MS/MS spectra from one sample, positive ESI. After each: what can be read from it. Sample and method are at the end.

{"spectrum": 1, "precursorMz": 502.3244, "z": "1+", "ms2": {"60.0808": [5, "C3H10N+"],"82.0649": [5, "C5H8N+"],"86.0962": [29, "C5H12N+"],"104.1067": [100, "C5H14NO+"],"146.9811": 3,"262.2516": [5, "C18H32N+"],"263.2552": 10,"264.2661": [10, "C16H35NNa+"],"361.2738": 3,"443.2521": [54, "C21H41NaO6P+ (loss of C3H9N)"],"459.2464": 5,"502.3271": [35, "precursor"]}}
Interpretation: C24H50NNaO6P+; most likely C24H50NO6P as [M+Na]+. No structure assigned. tR 3.8 min.

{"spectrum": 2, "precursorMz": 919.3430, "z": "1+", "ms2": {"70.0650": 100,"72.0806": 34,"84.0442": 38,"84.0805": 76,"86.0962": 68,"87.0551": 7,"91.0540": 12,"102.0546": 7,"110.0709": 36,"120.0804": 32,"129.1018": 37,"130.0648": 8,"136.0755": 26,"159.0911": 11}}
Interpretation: By mass alone: 159.0911 C10H11N2+, 136.0755 C8H10NO+, 130.0648 C9H8N+, 129.1018 C6H13N2O+, 120.0804 C8H10N+, 110.0709 C5H8N3+, 102.0546 C4H8NO2+, 91.0540 C7H7+, 87.0551 C3H7N2O+, 86.0962 C5H12N+, 84.0805 C5H10N+, 84.0442 C4H6NO+, 72.0806 C4H10N+, 70.0650 C4H8N+. tR 5.7 min.

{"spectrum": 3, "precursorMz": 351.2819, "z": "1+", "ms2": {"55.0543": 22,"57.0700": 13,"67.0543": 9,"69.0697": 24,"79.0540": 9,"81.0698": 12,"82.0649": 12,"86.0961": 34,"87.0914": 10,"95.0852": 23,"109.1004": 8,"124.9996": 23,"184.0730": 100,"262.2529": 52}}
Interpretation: By mass alone: 109.1004 C8H13+, 95.0852 C7H11+, 87.0914 C4H11N2+, 86.0961 C5H12N+, 82.0649 C5H8N+, 81.0698 C6H9+, 79.0540 C6H7+, 69.0697 C5H9+, 67.0543 C5H7+, 57.0700 C4H9+, 55.0543 C4H7+. tR 3.8 min.

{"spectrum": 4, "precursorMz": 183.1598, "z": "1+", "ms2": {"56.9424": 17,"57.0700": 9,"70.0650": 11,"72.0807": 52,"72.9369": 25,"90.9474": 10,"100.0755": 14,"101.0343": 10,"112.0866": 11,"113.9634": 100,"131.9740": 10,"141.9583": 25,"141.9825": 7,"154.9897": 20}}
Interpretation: Ion formula probably C9H19N4+. Some main peaks are unassigned, so the spectrum may be mixed. tR 4.0 min.

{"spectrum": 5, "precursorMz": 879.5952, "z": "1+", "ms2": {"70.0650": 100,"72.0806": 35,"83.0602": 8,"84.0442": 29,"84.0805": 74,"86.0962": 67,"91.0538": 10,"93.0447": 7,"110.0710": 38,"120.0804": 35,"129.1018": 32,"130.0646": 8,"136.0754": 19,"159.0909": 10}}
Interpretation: By mass alone: 159.0909 C10H11N2+, 136.0754 C8H10NO+, 130.0646 C9H8N+, 129.1018 C6H13N2O+, 120.0804 C8H10N+, 110.0710 C5H8N3+, 93.0447 C5H5N2+, 91.0538 C7H7+, 86.0962 C5H12N+, 84.0805 C5H10N+, 84.0442 C4H6NO+, 83.0602 C4H7N2+, 72.0806 C4H10N+, 70.0650 C4H8N+. tR 5.8 min.

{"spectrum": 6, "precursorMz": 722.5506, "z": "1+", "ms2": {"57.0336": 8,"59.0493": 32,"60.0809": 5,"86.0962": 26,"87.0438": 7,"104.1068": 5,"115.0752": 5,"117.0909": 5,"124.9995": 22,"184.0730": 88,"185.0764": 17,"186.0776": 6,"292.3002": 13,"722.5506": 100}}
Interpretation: By mass alone: 117.0909 C6H13O2+, 115.0752 C6H11O2+, 104.1068 C5H14NO+, 87.0438 C4H7O2+, 86.0962 C5H12N+, 60.0809 C3H10N+, 59.0493 C3H7O+, 57.0336 C3H5O+. tR 3.8 min.

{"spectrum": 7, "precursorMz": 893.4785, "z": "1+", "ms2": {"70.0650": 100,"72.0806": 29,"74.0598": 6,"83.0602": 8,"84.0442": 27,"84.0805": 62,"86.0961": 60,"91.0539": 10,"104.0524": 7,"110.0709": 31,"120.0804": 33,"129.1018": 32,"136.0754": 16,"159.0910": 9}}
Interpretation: By mass alone: 159.0910 C10H11N2+, 136.0754 C8H10NO+, 129.1018 C6H13N2O+, 120.0804 C8H10N+, 110.0709 C5H8N3+, 91.0539 C7H7+, 86.0961 C5H12N+, 84.0805 C5H10N+, 84.0442 C4H6NO+, 83.0602 C4H7N2+, 74.0598 C3H8NO+, 72.0806 C4H10N+, 70.0650 C4H8N+. tR 2.6 min.

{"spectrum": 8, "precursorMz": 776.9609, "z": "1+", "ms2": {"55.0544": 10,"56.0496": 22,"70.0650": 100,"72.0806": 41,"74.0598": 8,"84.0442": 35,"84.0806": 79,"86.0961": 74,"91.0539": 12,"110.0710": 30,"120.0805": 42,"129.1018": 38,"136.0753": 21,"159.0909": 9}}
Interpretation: By mass alone: 159.0909 C10H11N2+, 136.0753 C8H10NO+, 129.1018 C6H13N2O+, 120.0805 C8H10N+, 110.0710 C5H8N3+, 91.0539 C7H7+, 86.0961 C5H12N+, 84.0806 C5H10N+, 84.0442 C4H6NO+, 74.0598 C3H8NO+, 72.0806 C4H10N+, 70.0650 C4H8N+, 56.0496 C3H6N+, 55.0544 C4H7+. tR 2.6 min.

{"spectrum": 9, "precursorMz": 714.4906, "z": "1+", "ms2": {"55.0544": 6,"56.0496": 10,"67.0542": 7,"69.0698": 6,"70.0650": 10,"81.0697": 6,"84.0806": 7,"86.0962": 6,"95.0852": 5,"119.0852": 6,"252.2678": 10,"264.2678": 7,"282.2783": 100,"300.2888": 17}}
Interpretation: Tentative formulas, best first: C42H68NO8+ 0.72. If right, neutral C42H67NO8, [M+H]+. Under C42H68NO8+: fragments: 300.2888 C18H38NO2+, 282.2783 C18H36NO+, 264.2678 C18H34N+, 252.2678 C17H34N+, 119.0852 C9H11+, 95.0852 C7H11+, 86.0962 C5H12N+, 84.0806 C5H10N+, 81.0697 C6H9+, 70.0650 C4H8N+, 69.0698 C5H9+, 67.0542 C5H7+, 56.0496 C3H6N+, 55.0544 C4H7+. tR 2.8 min.

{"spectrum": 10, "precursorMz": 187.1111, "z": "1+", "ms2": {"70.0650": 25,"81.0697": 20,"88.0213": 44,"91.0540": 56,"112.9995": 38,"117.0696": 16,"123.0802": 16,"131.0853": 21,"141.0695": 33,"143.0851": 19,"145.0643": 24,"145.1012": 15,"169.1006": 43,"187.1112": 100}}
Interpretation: Mass differences fit H2O to 169.1006, C2H2O to 145.1012, C3H6 to 145.0643, C2H6O to 141.0695. By mass alone: 169.1006 C13H13+, 145.1012 C11H13+, 143.0851 C11H11+, 141.0695 C11H9+, 131.0853 C10H11+, 117.0696 C9H9+, 91.0540 C7H7+, 81.0697 C6H9+. tR 2.7 min.

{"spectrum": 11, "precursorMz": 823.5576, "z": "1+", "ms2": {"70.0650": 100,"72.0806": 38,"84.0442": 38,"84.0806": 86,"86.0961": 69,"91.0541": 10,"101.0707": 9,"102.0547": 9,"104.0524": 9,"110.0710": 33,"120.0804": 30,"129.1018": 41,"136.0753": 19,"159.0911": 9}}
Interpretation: By mass alone: 159.0911 C10H11N2+, 136.0753 C8H10NO+, 129.1018 C6H13N2O+, 120.0804 C8H10N+, 110.0710 C5H8N3+, 102.0547 C4H8NO2+, 101.0707 C4H9N2O+, 91.0541 C7H7+, 86.0961 C5H12N+, 84.0806 C5H10N+, 84.0442 C4H6NO+, 72.0806 C4H10N+, 70.0650 C4H8N+. tR 5.9 min.

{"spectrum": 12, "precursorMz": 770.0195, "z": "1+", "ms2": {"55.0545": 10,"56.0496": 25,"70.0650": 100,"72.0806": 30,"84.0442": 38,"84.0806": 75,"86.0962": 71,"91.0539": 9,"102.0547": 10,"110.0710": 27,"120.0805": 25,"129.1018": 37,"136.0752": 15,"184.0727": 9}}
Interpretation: By mass alone: 136.0752 C8H10NO+, 129.1018 C6H13N2O+, 120.0805 C8H10N+, 110.0710 C5H8N3+, 102.0547 C4H8NO2+, 91.0539 C7H7+, 86.0962 C5H12N+, 84.0806 C5H10N+, 84.0442 C4H6NO+, 72.0806 C4H10N+, 70.0650 C4H8N+, 56.0496 C3H6N+, 55.0545 C4H7+. tR 5.7 min.

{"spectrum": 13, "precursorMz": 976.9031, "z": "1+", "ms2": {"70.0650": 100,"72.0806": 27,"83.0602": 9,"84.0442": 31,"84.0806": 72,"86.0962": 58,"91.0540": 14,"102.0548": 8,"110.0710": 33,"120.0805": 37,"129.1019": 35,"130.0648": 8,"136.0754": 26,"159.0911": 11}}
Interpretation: By mass alone: 159.0911 C10H11N2+, 136.0754 C8H10NO+, 130.0648 C9H8N+, 129.1019 C6H13N2O+, 120.0805 C8H10N+, 110.0710 C5H8N3+, 102.0548 C4H8NO2+, 91.0540 C7H7+, 86.0962 C5H12N+, 84.0806 C5H10N+, 84.0442 C4H6NO+, 83.0602 C4H7N2+, 72.0806 C4H10N+, 70.0650 C4H8N+. tR 2.7 min.

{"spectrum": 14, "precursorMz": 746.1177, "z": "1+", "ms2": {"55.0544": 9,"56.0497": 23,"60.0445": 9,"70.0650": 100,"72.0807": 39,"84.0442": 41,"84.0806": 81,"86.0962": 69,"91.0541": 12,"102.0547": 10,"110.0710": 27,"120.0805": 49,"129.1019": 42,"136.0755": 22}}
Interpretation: By mass alone: 136.0755 C8H10NO+, 129.1019 C6H13N2O+, 120.0805 C8H10N+, 110.0710 C5H8N3+, 102.0547 C4H8NO2+, 91.0541 C7H7+, 86.0962 C5H12N+, 84.0806 C5H10N+, 84.0442 C4H6NO+, 72.0807 C4H10N+, 70.0650 C4H8N+, 60.0445 C2H6NO+, 56.0497 C3H6N+, 55.0544 C4H7+. tR 2.7 min.

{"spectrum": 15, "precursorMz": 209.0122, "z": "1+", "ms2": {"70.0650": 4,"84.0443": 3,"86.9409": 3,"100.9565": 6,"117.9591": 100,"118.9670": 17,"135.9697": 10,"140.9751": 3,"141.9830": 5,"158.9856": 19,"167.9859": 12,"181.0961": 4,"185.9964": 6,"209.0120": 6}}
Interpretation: Likely inorganic or metal-containing ion. tR 5.7 min.

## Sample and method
Organism: Mus musculus
Mass spectrometer: Q Exactive
Study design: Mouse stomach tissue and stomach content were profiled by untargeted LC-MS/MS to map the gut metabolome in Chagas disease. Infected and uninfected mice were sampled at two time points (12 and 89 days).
Sample metadata: health: uninfected; stomach position: middle; method: C8 reverse phase, positive ESI, Q Exactive Plus, ddMS2; material: stomach tissue; time: 12 days
Data set: Mice GIMap Stomach Positive
